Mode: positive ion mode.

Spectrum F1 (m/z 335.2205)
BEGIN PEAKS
• 79.0545 — 17 C6H7+
• 81.0696 — 13 C6H9+
• 91.0547 — 19 C7H7+
• 93.0705 — 6 C7H9+
• 95.0506 — 7 C6H7O+
• 105.0714 — 8 C8H9+
• 107.0509 — 8
• 117.0709 — 6 C9H9+
• 133.0602 — 6
• 135.1179 — 5 C10H15+
• 145.1021 — 5 C11H13+
• 294.2412 — 6
• 333.2083 — 10
• 335.2202 — 100 C20H31O4+ (precursor)
END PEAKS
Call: Ion formula C20H31O4+; adduct and structure open. A better scan would help confirm this. Estimated probability 0.96. Observed at 3.3 min.

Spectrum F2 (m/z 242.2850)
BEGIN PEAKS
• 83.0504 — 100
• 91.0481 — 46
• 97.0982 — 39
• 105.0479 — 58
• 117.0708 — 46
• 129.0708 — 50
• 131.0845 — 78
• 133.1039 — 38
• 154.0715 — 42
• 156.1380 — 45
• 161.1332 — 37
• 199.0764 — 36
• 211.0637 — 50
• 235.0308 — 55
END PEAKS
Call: Not annotated. Observed at 3.3 min.

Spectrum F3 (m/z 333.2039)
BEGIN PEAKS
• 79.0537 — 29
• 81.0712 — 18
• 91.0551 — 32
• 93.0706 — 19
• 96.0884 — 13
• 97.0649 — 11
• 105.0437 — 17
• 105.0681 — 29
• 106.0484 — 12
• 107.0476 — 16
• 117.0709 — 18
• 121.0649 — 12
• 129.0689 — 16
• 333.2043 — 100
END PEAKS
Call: Best ion formula, uncertain: C20H29O4+. Observed at 3.4 min.

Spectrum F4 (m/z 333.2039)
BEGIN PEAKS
• 79.0558 — 31 C6H7+
• 83.0476 — 17 C5H7O+
• 91.0549 — 92 C7H7+
• 93.0703 — 23 C7H9+
• 95.0491 — 14 C6H7O+
• 105.0465 — 23
• 105.0688 — 34 C8H9+
• 115.0567 — 16
• 117.0704 — 16 C9H9+
• 119.0832 — 25
• 131.0846 — 17 C10H11+
• 145.0653 — 14 C10H9O+
• 217.0837 — 14
• 333.2048 — 100 C20H29O4+ (precursor)
END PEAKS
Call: Likely formula C20H28O4 ([M+H]+, ion C20H29O4+). A better scan would help confirm this. Estimated probability 0.72. Observed at 3.5 min.

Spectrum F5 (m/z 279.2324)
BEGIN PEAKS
• 79.0543 — 37 C6H7+
• 81.0699 — 100 C6H9+
• 91.0539 — 11 C7H7+
• 93.0705 — 19 C7H9+
• 95.0486 — 4
• 95.0861 — 67 C7H11+
• 96.0895 — 4
• 105.0449 — 10
• 105.0711 — 5 C8H9+
• 107.0855 — 8 C8H11+
• 109.1005 — 7 C8H13+
• 131.0843 — 4 C10H11+
• 135.1188 — 4
• 279.2329 — 5 C18H31O2+ (precursor)
END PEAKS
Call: Probably FA 18:3, C18H30O2, as [M+H]+. Estimated probability 0.79. Observed at 3.5 min.

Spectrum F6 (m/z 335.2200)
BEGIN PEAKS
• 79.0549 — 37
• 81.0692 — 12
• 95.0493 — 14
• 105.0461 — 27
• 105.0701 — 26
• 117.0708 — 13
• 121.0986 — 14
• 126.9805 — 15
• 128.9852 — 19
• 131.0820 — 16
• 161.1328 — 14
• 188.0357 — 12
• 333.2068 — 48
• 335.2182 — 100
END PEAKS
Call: Fragments with one fitting formula: 161.1328 C12H17+, 117.0708 C9H9+, 105.0701 C8H9+, 79.0549 C6H7+. Observed at 3.5 min.

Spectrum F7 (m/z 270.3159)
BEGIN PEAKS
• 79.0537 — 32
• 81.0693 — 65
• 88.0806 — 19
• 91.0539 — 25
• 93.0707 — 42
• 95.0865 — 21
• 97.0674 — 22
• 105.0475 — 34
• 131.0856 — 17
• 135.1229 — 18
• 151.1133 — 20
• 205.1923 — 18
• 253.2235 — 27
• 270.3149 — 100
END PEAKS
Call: Best ion formula, uncertain: C18H40N+. Some main peaks are unassigned, so the spectrum may be mixed. Observed at 3.6 min.

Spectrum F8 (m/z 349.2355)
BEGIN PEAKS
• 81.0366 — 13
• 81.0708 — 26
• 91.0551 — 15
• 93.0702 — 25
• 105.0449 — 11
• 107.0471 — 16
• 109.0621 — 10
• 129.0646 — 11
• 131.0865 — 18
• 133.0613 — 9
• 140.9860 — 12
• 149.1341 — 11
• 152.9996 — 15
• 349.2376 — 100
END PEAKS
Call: Best ion formula, uncertain: C21H33O4+. A better scan would help confirm this. Observed at 3.6 min.

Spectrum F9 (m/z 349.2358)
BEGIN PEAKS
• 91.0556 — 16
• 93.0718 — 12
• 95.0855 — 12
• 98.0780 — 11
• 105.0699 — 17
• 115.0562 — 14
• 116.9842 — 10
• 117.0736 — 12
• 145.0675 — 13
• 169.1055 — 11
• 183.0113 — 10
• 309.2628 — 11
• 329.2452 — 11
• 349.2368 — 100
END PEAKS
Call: Ion formula C21H33O4+; adduct and structure open. A better scan would help confirm this. Observed at 3.6 min.

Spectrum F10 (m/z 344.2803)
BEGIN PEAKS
• 79.0545 — 35 C6H7+
• 81.0697 — 100 C6H9+
• 91.0540 — 46 C7H7+
• 93.0701 — 63 C7H9+
• 95.0853 — 46 C7H11+
• 105.0436 — 17
• 105.0714 — 31 C8H9+
• 107.0833 — 20
• 117.0728 — 18
• 119.0856 — 21 C9H11+
• 121.1004 — 19 C9H13+
• 143.0852 — 19 C11H11+
• 145.1016 — 16 C11H13+
• 277.2172 — 22 C18H29O2+ loss of CH9NO2
END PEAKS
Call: Likely formula C19H34O4 ([M+NH4]+, ion C19H38NO4+). Estimated probability 0.88. Observed at 3.6 min.

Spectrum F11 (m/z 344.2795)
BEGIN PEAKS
• 79.0543 — 74 C6H7+
• 81.0705 — 100 C6H9+
• 83.0848 — 13 C6H11+
• 91.0541 — 62 C7H7+
• 93.0684 — 15 C7H9+
• 95.0481 — 14 C6H7O+
• 95.0855 — 29 C7H11+
• 105.0445 — 19
• 107.0519 — 14
• 109.0642 — 12 C7H9O+
• 117.0658 — 16
• 119.0850 — 34 C9H11+
• 131.0844 — 12 C10H11+
• 147.1173 — 23 C11H15+
END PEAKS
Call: Likely formula C19H34O4 ([M+NH4]+, ion C19H38NO4+). Estimated probability 0.87. Observed at 3.7 min.

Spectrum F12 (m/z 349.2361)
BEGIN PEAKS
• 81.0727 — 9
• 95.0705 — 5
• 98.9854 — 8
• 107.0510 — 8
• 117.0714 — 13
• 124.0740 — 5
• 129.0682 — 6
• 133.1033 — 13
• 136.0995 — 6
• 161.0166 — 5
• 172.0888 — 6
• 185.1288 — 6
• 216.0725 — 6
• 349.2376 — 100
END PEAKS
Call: Best ion formula, uncertain: C21H33O4+. A better scan would help confirm this. Observed at 3.7 min.

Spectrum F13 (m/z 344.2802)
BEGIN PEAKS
• 79.0546 — 66 C6H7+
• 81.0707 — 100 C6H9+
• 91.0543 — 98 C7H7+
• 93.0690 — 55 C7H9+
• 95.0508 — 28 C6H7O+
• 95.0848 — 89 C7H11+
• 105.0459 — 41
• 106.0643 — 29
• 107.0855 — 23 C8H11+
• 109.1012 — 23 C8H13+
• 117.0642 — 25
• 131.0887 — 23
• 189.1377 — 29
• 231.2123 — 23 C17H27+
END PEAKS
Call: Best ion formula, uncertain: C19H38NO4+. Estimated probability 0.57. Observed at 3.7 min.

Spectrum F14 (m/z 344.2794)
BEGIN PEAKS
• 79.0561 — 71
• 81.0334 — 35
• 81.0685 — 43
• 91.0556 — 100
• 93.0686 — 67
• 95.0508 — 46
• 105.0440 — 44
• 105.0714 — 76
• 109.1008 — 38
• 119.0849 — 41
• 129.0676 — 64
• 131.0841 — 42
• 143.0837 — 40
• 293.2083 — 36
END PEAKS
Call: Best ion formula, uncertain: C19H38NO4+. A better scan would help confirm this. Observed at 3.7 min.

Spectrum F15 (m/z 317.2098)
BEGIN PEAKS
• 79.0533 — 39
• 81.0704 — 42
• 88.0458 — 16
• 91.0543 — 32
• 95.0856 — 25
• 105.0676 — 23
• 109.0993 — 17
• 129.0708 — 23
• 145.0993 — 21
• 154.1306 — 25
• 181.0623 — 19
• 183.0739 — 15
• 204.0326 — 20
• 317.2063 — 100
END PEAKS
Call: Ranked ion formulas (unconfirmed): C18H30NaO3+ (59% of fragment height). Fragments with one fitting formula: 129.0708 C10H9+, 81.0704 C6H9+. Observed at 3.8 min.

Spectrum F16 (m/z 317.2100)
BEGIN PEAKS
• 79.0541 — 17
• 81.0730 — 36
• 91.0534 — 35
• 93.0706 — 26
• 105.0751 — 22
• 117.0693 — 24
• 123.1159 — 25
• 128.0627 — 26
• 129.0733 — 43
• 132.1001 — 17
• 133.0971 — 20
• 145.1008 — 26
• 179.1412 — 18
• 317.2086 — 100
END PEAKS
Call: Best ion formula, uncertain: C20H29O3+. Some main peaks are unassigned, so the spectrum may be mixed. Observed at 3.8 min.

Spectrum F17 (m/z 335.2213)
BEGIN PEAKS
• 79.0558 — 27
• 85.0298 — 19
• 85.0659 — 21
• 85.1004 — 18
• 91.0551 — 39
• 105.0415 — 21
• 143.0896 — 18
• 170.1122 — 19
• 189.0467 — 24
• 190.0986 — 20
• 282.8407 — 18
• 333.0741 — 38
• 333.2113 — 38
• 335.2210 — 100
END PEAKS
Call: Best ion formula, uncertain: C20H31O4+. Some main peaks are unassigned, so the spectrum may be mixed. Observed at 3.8 min.

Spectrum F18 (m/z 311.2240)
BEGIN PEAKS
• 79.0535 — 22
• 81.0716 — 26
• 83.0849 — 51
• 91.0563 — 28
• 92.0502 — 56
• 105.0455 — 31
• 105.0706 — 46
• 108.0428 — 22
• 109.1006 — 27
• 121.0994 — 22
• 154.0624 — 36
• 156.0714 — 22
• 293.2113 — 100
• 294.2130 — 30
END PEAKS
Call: Ion formula C18H31O4+; adduct and structure open. A better scan would help confirm this. Observed at 3.9 min.

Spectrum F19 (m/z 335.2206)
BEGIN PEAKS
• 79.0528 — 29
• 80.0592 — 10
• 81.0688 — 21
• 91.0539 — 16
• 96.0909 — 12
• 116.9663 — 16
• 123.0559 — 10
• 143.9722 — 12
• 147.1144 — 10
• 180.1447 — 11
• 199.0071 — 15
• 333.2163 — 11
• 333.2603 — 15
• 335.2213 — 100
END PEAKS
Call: Best ion formula, uncertain: C18H32NaO4+. A better scan would help confirm this. Observed at 3.9 min.

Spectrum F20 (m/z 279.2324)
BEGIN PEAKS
• 77.0367 — 11
• 79.0547 — 93 C6H7+
• 81.0704 — 100 C6H9+
• 83.0504 — 14 C5H7O+
• 91.0538 — 26 C7H7+
• 93.0716 — 37
• 95.0495 — 13 C6H7O+
• 95.0848 — 85 C7H11+
• 97.0690 — 18
• 107.0856 — 14 C8H11+
• 149.0254 — 33
• 179.1532 — 13
• 263.2361 — 18
• 279.2330 — 23 C18H31O2+ (precursor)
END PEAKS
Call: Likely formula C18H30O2 ([M+H]+, ion C18H31O2+). Likely class: Fatty Acyls. Estimated probability 0.78. Observed at 3.9 min.

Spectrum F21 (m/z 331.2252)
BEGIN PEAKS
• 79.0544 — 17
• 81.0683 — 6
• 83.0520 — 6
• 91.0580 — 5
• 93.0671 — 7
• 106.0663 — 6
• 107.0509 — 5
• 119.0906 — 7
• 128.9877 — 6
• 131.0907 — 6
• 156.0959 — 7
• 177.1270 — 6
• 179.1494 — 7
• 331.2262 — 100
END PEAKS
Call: Best ion formula, uncertain: C21H31O3+. A better scan would help confirm this. Observed at 4.0 min.

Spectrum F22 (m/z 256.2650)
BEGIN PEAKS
• 83.0460 — 4
• 85.1000 — 5 C6H13+
• 86.0591 — 3 C4H8NO+
• 88.0760 — 21 C4H10NO+
• 89.0796 — 3
• 90.0801 — 3
• 92.0593 — 3
• 102.0929 — 8 C5H12NO+
• 105.0724 — 6
• 114.0903 — 4 C6H12NO+
• 115.0528 — 5
• 116.1043 — 4
• 254.1415 — 4
• 256.2660 — 100 C16H34NO+ (precursor)
END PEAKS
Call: Likely formula C16H33NO ([M+H]+, ion C16H34NO+). Estimated probability 0.87. Observed at 4.0 min.

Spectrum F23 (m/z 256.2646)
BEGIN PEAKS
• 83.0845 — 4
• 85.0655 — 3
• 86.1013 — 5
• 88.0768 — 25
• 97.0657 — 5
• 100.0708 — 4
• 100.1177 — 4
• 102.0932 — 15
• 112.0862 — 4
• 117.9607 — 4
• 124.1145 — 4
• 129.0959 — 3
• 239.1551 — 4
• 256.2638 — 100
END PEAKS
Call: Best ion formula, uncertain: C16H34NO+. Observed at 4.0 min.

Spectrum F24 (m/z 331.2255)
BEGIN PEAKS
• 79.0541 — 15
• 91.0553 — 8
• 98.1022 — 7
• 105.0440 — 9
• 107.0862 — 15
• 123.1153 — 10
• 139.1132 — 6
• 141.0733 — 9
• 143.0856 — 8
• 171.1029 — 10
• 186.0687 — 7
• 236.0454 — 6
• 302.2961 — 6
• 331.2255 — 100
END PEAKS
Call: Best ion formula, uncertain: C21H31O3+. A better scan would help confirm this. Observed at 4.0 min.

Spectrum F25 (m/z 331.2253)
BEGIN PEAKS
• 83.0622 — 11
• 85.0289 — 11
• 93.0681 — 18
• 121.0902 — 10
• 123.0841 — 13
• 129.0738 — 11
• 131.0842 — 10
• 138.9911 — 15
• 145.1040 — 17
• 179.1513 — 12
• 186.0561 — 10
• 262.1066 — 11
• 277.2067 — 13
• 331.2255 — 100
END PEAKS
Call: Best ion formula, uncertain: C21H31O3+. A better scan would help confirm this. Some main peaks are unassigned, so the spectrum may be mixed. Observed at 4.0 min.

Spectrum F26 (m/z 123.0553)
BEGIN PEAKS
• 78.0336 — 15 C5H4N+ loss of CH3NO
• 80.0497 — 98 C5H6N+ loss of HNCO
• 81.0527 — 5
• 96.0444 — 15 C5H6NO+ loss of HCN
• 123.0556 — 100 C6H7N2O+ (precursor)
END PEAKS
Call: Likely Nicotinamide, NC(=O)c1cccnc1 (C6H6N2O, [M+H]+). Estimated probability 0.90. Observed at 4.1 min.
Candidates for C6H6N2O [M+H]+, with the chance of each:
- Nicotinamide, NC(=O)c1cccnc1 (0.90)
- not listed (0.10)

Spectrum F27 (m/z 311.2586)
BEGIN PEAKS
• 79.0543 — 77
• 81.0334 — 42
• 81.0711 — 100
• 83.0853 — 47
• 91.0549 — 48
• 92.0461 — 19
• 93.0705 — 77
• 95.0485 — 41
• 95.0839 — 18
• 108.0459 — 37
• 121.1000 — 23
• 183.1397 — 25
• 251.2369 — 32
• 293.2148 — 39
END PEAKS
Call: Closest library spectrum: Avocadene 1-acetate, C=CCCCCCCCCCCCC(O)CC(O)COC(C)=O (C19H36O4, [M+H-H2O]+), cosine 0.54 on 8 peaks; too weak to name it. Ranked ion formulas (unconfirmed): C19H35O3+ (82% of fragment height). Under C19H35O3+: main product ions: 251.2369 C17H31O+, 183.1397 C11H19O2+, 121.1000 C9H13+, 95.0485 C6H7O+, 93.0705 C7H9+, 91.0549 C7H7+, 83.0853 C6H11+, 81.0711 C6H9+, 81.0334 C5H5O+, 79.0543 C6H7+. Mass differences fit C2H4O2 to 251.2369. Observed at 4.1 min.

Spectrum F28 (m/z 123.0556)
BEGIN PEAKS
• 78.0341 — 8 C5H4N+ loss of CH3NO
• 80.0491 — 69 C5H6N+ loss of HNCO
• 96.0446 — 14 C5H6NO+ loss of HCN
• 97.0488 — 2
• 106.0315 — 3
• 116.9734 — 4
• 123.0556 — 100 C6H7N2O+ (precursor)
END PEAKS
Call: Likely Nicotinamide, NC(=O)c1cccnc1 (C6H6N2O, [M+H]+). Estimated probability 0.89. Observed at 4.1 min.
Candidates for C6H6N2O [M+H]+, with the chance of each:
- Nicotinamide, NC(=O)c1cccnc1 (0.89)
- not listed (0.11)

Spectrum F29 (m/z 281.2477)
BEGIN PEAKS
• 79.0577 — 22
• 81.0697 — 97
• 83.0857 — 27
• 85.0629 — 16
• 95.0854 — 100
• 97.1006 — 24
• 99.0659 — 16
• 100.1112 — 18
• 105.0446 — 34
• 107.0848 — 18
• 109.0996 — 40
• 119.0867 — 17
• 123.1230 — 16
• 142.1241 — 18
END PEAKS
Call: A weak lead: FA 18:2, C18H32O2, [M+H]+. Observed at 4.1 min.

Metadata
Organism or sample type: Mus musculus
Acquired on: maXis
Material: heart tissue
Health: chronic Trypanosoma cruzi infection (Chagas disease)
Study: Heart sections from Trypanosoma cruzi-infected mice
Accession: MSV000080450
